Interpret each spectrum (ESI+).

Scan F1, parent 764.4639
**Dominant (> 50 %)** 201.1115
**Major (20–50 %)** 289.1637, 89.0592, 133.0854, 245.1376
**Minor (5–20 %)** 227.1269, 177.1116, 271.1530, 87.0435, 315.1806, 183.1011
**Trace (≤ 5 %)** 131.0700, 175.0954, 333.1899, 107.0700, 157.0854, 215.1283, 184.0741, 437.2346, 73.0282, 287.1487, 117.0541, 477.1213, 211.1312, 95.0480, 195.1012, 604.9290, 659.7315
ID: Ion C34H70NO17+, likely [M+NH4]+ of C34H66O17; structure open. Estimated probability 0.82. Elutes at 5.9 min.
Candidates for C34H66O17 [M+NH4]+, with the chance of each: 15% O=C(O)CCCCCCC(=O)OCCOCCOCCOCCOCCOCCOCCOCCOCCOCCOCCOCCOCCO (in silico); 85% none of these
Peak formulas, by exact mass: m/z 87.0435 C4H7O2+; m/z 89.0592 C4H9O2+; m/z 177.1116 C8H17O4+; m/z 183.1011 C10H15O3+; m/z 201.1115 C10H17O4+; m/z 227.1269 C12H19O4+; m/z 245.1376 C12H21O5+; m/z 271.1530 C14H23O5+; m/z 289.1637 C14H25O6+

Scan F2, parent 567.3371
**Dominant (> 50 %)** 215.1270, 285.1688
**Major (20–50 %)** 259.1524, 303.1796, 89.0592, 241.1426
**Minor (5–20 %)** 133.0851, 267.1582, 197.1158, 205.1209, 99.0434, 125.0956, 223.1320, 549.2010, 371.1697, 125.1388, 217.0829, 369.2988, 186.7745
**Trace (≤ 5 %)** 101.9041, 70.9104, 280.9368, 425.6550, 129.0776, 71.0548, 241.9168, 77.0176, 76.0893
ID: Ion formula probably C27H51O12+. Estimated probability 0.71. Elutes at 6.0 min.
Peak formulas, by exact mass: m/z 89.0592 C4H9O2+; m/z 99.0434 C5H7O2+; m/z 125.0956 C8H13O+; m/z 197.1158 C11H17O3+; m/z 205.1209 C13H17O2+; m/z 215.1270 C11H19O4+; m/z 223.1320 C13H19O3+; m/z 241.1426 C13H21O4+; m/z 259.1524 C13H23O5+; m/z 267.1582 C15H23O4+; m/z 285.1688 C15H25O5+; m/z 303.1796 C15H27O6+; m/z 369.2988 C22H41O4+ loss of C5H10O8

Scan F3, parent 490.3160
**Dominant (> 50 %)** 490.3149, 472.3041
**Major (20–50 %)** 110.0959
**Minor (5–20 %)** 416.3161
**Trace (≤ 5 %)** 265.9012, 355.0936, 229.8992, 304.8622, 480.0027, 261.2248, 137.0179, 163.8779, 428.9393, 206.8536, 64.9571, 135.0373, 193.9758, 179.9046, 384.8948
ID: Ion formula probably C28H44NO6+. A better scan would help confirm this. Estimated probability 0.81. Elutes at 6.1 min.
Peak formulas, by exact mass: m/z 110.0959 C7H12N+; m/z 472.3041 C28H42NO5+ loss of H2O; m/z 490.3149 C28H44NO6+ (precursor)

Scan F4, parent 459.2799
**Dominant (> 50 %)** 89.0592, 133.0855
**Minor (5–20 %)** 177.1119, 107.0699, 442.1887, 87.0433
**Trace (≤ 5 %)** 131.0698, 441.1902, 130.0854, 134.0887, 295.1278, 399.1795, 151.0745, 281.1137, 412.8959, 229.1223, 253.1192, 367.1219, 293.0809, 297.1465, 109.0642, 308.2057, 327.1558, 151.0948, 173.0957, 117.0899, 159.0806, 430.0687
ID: Likely decaethylene glycol, OCCOCCOCCOCCOCCOCCOCCOCCOCCOCCO or a close isomer (C20H42O11, [M+H]+). Estimated probability 0.86. Elutes at 6.1 min.
Candidates for C20H42O11 [M+H]+, with the chance of each: 44% decaethylene glycol, OCCOCCOCCOCCOCCOCCOCCOCCOCCOCCO; 56% none of these
Peak formulas, by exact mass: m/z 87.0433 C4H7O2+; m/z 89.0592 C4H9O2+; m/z 107.0699 C4H11O3+; m/z 131.0698 C6H11O3+; m/z 177.1119 C8H17O4+

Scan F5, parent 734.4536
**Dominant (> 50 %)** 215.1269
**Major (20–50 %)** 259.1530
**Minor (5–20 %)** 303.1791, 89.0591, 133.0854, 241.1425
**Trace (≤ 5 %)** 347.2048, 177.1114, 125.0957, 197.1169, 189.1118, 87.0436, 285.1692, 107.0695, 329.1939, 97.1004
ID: Ion C33H68NO16+, likely [M+NH4]+ of C33H64O16; structure open. Estimated probability 0.87. Elutes at 6.2 min.
Peak formulas, by exact mass: m/z 89.0591 C4H9O2+; m/z 215.1269 C11H19O4+; m/z 241.1425 C13H21O4+; m/z 259.1530 C13H23O5+; m/z 303.1791 C15H27O6+

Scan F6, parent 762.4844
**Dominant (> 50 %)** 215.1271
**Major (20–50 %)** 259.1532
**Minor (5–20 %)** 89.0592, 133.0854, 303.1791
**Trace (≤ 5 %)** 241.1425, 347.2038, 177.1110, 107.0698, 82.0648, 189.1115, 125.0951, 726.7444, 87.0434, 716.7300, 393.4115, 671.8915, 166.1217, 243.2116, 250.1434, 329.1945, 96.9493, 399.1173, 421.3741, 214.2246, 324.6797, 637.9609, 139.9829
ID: Ion C35H72NO16+, likely [M+NH4]+ of C35H68O16; structure open. Estimated probability 0.76. Elutes at 6.2 min.
Peak formulas, by exact mass: m/z 89.0592 C4H9O2+; m/z 177.1110 C8H17O4+; m/z 215.1271 C11H19O4+; m/z 241.1425 C13H21O4+; m/z 259.1532 C13H23O5+; m/z 303.1791 C15H27O6+; m/z 347.2038 C17H31O7+

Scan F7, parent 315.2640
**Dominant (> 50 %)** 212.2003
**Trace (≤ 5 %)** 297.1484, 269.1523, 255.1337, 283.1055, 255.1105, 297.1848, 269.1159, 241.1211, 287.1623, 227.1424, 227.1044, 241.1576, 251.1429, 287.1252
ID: Likely 2-[3-(decanoylamino)propyl-dimethylazaniumyl]acetate, CCCCCCCCCC(=O)NCCC[N+](C)(C)CC(=O)[O-] (C17H34N2O3, [M+H]+). Estimated probability 0.72. Elutes at 6.2 min.
Candidates for C17H34N2O3 [M+H]+, with the chance of each: 72% 2-[3-(decanoylamino)propyl-dimethylazaniumyl]acetate, CCCCCCCCCC(=O)NCCC[N+](C)(C)CC(=O)[O-]; 28% none of these
Peak formulas, by exact mass: m/z 212.2003 C13H26NO+ from *CCCNC(=O)CCCCCCCCC

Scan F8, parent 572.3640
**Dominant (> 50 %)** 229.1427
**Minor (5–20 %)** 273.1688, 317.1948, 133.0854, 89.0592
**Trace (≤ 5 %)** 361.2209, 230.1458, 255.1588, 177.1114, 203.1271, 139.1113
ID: Tentatively O=C(CCCCCCCCC(=O)OCCOCCOCCOCCO)OCCOCCOCCOCCO (C26H50O12, [M+NH4]+). Estimated probability 0.67. Elutes at 6.4 min.
Candidates for C26H50O12 [M+NH4]+, with the chance of each: 67% O=C(CCCCCCCCC(=O)OCCOCCOCCOCCO)OCCOCCOCCOCCO; 33% none of these
Peak formulas, by exact mass: m/z 89.0592 C4H9O2+; m/z 229.1427 C12H21O4+; m/z 273.1688 C14H25O5+

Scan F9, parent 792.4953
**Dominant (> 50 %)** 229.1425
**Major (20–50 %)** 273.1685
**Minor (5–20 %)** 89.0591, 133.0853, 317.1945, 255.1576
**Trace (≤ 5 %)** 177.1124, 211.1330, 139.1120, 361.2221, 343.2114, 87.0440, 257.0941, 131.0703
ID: Ion C36H74NO17+, likely [M+NH4]+ of C36H70O17; structure open. Estimated probability 0.80. Elutes at 6.7 min.
Peak formulas, by exact mass: m/z 89.0591 C4H9O2+; m/z 229.1425 C12H21O4+; m/z 255.1576 C14H23O4+; m/z 273.1685 C14H25O5+; m/z 317.1945 C16H29O6+

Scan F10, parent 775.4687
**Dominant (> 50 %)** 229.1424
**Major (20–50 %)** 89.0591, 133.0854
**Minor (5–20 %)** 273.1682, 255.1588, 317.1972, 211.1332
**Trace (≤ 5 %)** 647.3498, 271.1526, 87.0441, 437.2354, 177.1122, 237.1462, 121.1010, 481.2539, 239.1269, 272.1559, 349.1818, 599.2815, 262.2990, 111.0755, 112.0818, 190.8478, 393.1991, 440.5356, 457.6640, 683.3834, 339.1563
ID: Ion formula probably C36H71O17+. Estimated probability 0.59. Elutes at 6.8 min.
Candidates for C36H70O17 [M+H]+, with the chance of each: 11% O=C(O)CCCCCCCCC(=O)OCCOCCOCCOCCOCCOCCOCCOCCOCCOCCOCCOCCOCCO (in silico); 3% O=C(CCCCCCCCC(=O)OCCOCCOCCOCCOCCOCCOCCO)OCCOCCOCCOCCOCCOCCO (in silico); 86% none of these
Peak formulas, by exact mass: m/z 89.0591 C4H9O2+; m/z 229.1424 C12H21O4+; m/z 255.1588 C14H23O4+; m/z 271.1526 C14H23O5+; m/z 273.1682 C14H25O5+

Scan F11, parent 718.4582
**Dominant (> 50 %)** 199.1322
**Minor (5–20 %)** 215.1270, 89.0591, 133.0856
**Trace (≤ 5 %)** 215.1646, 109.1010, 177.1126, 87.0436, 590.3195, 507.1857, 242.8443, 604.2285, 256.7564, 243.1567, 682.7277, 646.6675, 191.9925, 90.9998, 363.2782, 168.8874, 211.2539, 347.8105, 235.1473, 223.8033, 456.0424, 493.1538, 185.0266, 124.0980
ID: Ion C33H68NO15+, likely [M+NH4]+ of C33H64O15; structure open. Estimated probability 0.72. Elutes at 6.8 min.
Peak formulas, by exact mass: m/z 89.0591 C4H9O2+; m/z 199.1322 C11H19O3+; m/z 215.1270 C11H19O4+

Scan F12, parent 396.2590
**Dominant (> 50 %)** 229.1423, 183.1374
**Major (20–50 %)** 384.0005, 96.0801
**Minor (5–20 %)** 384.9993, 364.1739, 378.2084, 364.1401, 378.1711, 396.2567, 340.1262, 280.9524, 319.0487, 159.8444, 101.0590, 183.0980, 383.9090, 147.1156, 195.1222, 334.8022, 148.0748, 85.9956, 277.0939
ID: Ion formula C18H38NO8+; adduct and structure open. A better scan would help confirm this. Elutes at 6.8 min.

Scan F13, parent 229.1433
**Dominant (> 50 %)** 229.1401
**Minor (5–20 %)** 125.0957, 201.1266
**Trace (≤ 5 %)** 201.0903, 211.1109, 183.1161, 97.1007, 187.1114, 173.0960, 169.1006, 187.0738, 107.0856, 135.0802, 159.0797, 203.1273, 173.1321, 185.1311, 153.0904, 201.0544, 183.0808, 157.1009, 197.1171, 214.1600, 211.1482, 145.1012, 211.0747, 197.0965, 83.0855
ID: Precursor loses CH4O to 197.1171, C5H8O4 to 97.1007, C6H10O4 to 83.0855. Fragments with one fitting formula: 125.0957 C8H13O+, 107.0856 C8H11+, 97.1007 C7H13+, 83.0855 C6H11+. Formula: undetermined. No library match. Elutes at 6.8 min.

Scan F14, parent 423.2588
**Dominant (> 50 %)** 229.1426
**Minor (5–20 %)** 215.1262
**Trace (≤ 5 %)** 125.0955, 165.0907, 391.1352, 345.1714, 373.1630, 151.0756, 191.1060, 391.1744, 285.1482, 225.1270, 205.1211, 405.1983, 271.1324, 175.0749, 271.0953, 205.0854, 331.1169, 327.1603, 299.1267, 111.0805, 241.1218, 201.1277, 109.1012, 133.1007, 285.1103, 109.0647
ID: Ion C20H39O9+, likely [M+H]+ of C20H38O9; structure open. A better scan would help confirm this. Estimated probability 0.91. Elutes at 6.9 min.
Candidates for C20H38O9 [M+H]+, with the chance of each: 32% O=C(O)CCCCCCCCC(=O)OCCOCCOCCOCCOCCO; 68% none of these
Peak formulas, by exact mass: m/z 125.0955 C8H13O+; m/z 215.1262 C11H19O4+; m/z 229.1426 C12H21O4+ loss of C8H18O5

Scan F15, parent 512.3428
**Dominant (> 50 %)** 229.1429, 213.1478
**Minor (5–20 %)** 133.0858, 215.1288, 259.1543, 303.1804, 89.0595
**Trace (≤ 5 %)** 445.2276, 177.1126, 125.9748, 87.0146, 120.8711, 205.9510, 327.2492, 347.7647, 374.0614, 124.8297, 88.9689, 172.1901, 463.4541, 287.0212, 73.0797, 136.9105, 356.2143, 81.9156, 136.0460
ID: Ion formula probably C24H50NO10+. This ion alone may not settle the call. Estimated probability 0.55. Elutes at 7.0 min.
Peak formulas, by exact mass: m/z 89.0595 C4H9O2+; m/z 213.1478 C12H21O3+; m/z 229.1429 C12H21O4+

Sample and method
Source given for the study: environmental samples
MS platform: LTQ Orbitrap Elite
This injection: method: LC-MS/MS positive mode, LTQ Orbitrap Elite; material: seawater or river water; extract: PPL solid-phase extraction; latitude and longitude as deposited: 32.63 N, 117.14 W; setting: surf zone
Dataset: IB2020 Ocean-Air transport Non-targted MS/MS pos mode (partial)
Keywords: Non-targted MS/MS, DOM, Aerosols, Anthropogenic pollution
